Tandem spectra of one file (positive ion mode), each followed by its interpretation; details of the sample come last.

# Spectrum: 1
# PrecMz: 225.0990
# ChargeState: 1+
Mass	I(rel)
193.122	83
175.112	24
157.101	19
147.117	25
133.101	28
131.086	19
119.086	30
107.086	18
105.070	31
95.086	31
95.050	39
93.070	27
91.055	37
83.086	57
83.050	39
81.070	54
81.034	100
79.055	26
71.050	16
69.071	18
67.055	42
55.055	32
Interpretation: Small ions: 157.101 C12H13+, 131.086 C10H11+, 119.086 C9H11+, 107.086 C8H11+, 105.070 C8H9+, 95.086 C7H11+, 93.070 C7H9+, 91.055 C7H7+, 83.086 C6H11+, 81.070 C6H9+, 79.055 C6H7+, 69.071 C5H9+, 67.055 C5H7+, 55.055 C4H7+. Commonly read as 91.055 (benzyl or tropylium), though other structures fit. No formula scored well. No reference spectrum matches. RT 4.3 min.

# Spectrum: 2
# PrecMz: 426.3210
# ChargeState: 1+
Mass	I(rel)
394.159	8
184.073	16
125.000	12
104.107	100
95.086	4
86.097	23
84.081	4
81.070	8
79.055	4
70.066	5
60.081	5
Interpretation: Small ions: 104.107 C5H14NO+, 86.097 C5H12N+, 81.070 C6H9+, 70.066 C4H8N+, 60.081 C3H10N+. Commonly read as 104.107 (choline), though other structures fit. No formula scored well. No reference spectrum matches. RT 4.3 min.

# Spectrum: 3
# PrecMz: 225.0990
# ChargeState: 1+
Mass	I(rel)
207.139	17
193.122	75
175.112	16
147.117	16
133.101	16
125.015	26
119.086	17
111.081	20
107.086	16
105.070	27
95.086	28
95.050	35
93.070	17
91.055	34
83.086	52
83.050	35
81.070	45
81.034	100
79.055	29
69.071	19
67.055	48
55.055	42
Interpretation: Small ions: 133.101 C10H13+, 119.086 C9H11+, 107.086 C8H11+, 105.070 C8H9+, 95.086 C7H11+, 93.070 C7H9+, 91.055 C7H7+, 83.086 C6H11+, 81.070 C6H9+, 79.055 C6H7+, 69.071 C5H9+, 67.055 C5H7+, 55.055 C4H7+. Commonly read as 91.055 (benzyl or tropylium), though other structures fit. No formula scored well. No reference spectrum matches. RT 4.2 min.

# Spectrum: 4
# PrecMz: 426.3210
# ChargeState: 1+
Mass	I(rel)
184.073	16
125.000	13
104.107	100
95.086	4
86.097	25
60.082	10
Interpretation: Small ions: 104.107 C5H14NO+, 86.097 C5H12N+, 60.082 C3H10N+. Commonly read as 104.107 (choline), though other structures fit. No formula scored well. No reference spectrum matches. RT 4.2 min.

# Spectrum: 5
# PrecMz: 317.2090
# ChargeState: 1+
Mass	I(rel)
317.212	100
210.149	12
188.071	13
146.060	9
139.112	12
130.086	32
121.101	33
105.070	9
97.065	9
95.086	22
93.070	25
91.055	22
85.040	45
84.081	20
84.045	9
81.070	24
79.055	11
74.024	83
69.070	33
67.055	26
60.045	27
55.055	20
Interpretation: Small ions: 121.101 C9H13+, 105.070 C8H9+, 95.086 C7H11+, 93.070 C7H9+, 91.055 C7H7+, 85.040 C3H5N2O+, 84.081 C5H10N+, 84.045 C4H6NO+, 81.070 C6H9+, 79.055 C6H7+, 74.024 C2H4NO2+, 69.070 C5H9+, 67.055 C5H7+, 60.045 C2H6NO+, 55.055 C4H7+. Commonly read as 91.055 (benzyl or tropylium), 84.081 (lysine or pipecolate immonium), though other structures fit. No formula scored well. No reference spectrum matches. RT 4.3 min.

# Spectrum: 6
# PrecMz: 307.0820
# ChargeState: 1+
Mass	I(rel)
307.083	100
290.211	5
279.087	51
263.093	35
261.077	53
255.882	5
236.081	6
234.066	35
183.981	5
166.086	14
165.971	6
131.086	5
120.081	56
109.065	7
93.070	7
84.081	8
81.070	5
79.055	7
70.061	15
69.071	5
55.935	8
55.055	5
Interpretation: Likely formula C16H10N4O3 ([M+H]+, ion C16H11N4O3+). Estimated probability 0.77. RT 4.2 min.
Peaks: 307.083 C16H11N4O3+ (precursor); 279.087 C15H11N4O2+ (loss of CO); 263.093 C15H11N4O+ (loss of CO2); 261.077 C15H9N4O+ (loss of CH2O2); 236.081 C14H10N3O+ (loss of C2HNO2); 234.066 C14H8N3O+ (loss of C2H3NO2)

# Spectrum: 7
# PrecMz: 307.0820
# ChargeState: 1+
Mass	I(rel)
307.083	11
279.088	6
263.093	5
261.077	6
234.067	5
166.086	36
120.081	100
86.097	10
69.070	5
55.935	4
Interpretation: Small ions: 120.081 C8H10N+, 86.097 C5H12N+. Commonly read as 120.081 (phenylalanine immonium), though other structures fit. Formula candidates: C15H16ClN2O3+ (score 0.19, explains 90%). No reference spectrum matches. RT 4.3 min.

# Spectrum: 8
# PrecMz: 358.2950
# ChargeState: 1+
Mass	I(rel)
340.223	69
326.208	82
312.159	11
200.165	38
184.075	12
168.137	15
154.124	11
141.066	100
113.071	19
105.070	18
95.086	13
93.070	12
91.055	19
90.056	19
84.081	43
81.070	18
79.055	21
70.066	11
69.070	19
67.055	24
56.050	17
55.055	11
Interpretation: Ion formula probably C20H40NO4+. This scan alone may not settle the call. Estimated probability 0.79. RT 4.2 min.
Peaks: 200.165 C11H22NO2+; 168.137 C10H18NO+; 154.124 C9H16NO+; 105.070 C8H9+; 95.086 C7H11+; 93.070 C7H9+; 91.055 C7H7+; 90.056 C3H8NO2+; 84.081 C5H10N+; 81.070 C6H9+; 79.055 C6H7+; 70.066 C4H8N+; 69.070 C5H9+; 67.055 C5H7+; 56.050 C3H6N+; 55.055 C4H7+

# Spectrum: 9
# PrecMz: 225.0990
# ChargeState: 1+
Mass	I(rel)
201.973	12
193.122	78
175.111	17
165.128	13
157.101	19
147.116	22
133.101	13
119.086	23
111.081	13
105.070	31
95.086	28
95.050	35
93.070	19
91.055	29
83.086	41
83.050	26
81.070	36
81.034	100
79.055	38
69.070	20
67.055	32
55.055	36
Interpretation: Small ions: 157.101 C12H13+, 119.086 C9H11+, 105.070 C8H9+, 95.086 C7H11+, 93.070 C7H9+, 91.055 C7H7+, 83.086 C6H11+, 81.070 C6H9+, 79.055 C6H7+, 69.070 C5H9+, 67.055 C5H7+, 55.055 C4H7+. Commonly read as 91.055 (benzyl or tropylium), though other structures fit. No formula scored well. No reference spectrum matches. RT 4.3 min.

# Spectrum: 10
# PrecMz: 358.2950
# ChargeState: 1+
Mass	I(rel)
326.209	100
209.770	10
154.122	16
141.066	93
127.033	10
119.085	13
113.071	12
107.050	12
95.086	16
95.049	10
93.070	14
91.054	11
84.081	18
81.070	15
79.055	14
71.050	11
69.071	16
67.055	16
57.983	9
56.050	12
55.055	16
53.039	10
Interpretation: Ion formula probably C20H40NO4+. This scan alone may not settle the call. RT 4.2 min.

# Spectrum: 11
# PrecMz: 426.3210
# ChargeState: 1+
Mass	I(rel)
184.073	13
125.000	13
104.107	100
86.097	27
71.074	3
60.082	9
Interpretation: Small ions: 104.107 C5H14NO+, 86.097 C5H12N+, 60.082 C3H10N+. Commonly read as 104.107 (choline), though other structures fit. No formula scored well. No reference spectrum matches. RT 4.3 min.

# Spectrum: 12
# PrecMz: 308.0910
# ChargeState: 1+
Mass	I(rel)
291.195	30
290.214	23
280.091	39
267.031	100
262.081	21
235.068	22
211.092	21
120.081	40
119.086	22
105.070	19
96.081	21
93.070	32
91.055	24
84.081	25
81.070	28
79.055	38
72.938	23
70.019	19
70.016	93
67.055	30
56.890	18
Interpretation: Small ions: 119.086 C9H11+, 96.081 C6H10N+, 93.070 C7H9+, 91.055 C7H7+, 84.081 C5H10N+, 81.070 C6H9+, 79.055 C6H7+, 67.055 C5H7+. Commonly read as 91.055 (benzyl or tropylium), 84.081 (lysine or pipecolate immonium), though other structures fit. No formula scored well. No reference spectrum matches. RT 4.2 min.

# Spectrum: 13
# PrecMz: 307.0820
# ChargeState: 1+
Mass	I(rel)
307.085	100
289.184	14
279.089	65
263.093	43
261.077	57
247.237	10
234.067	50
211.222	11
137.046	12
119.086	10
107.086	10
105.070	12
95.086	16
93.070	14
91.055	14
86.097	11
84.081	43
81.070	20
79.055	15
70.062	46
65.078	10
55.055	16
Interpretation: Ion formula probably C16H11N4O3+. This scan alone may not settle the call. RT 4.2 min.

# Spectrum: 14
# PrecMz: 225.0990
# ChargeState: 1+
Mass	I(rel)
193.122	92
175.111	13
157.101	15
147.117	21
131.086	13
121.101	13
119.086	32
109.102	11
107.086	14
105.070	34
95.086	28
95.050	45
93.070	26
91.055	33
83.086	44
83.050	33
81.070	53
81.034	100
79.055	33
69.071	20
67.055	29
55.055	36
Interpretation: Small ions: 157.101 C12H13+, 131.086 C10H11+, 119.086 C9H11+, 109.102 C8H13+, 107.086 C8H11+, 105.070 C8H9+, 95.086 C7H11+, 93.070 C7H9+, 91.055 C7H7+, 83.086 C6H11+, 81.070 C6H9+, 79.055 C6H7+, 69.071 C5H9+, 67.055 C5H7+, 55.055 C4H7+. Commonly read as 91.055 (benzyl or tropylium), though other structures fit. No formula scored well. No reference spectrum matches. RT 4.2 min.

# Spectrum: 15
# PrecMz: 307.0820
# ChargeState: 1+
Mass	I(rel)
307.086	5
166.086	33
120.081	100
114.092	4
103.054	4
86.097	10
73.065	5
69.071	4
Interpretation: Small ions: 120.081 C8H10N+, 86.097 C5H12N+. Commonly read as 120.081 (phenylalanine immonium), though other structures fit. No formula scored well. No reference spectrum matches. RT 4.3 min.

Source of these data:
Species: Papio
Mass spectrometer: Q Exactive
Preparation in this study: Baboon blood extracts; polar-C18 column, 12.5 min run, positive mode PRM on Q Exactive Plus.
Material: blood
Method: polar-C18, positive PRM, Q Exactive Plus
Study: Massive UTEP BB Pos PRM 04192019
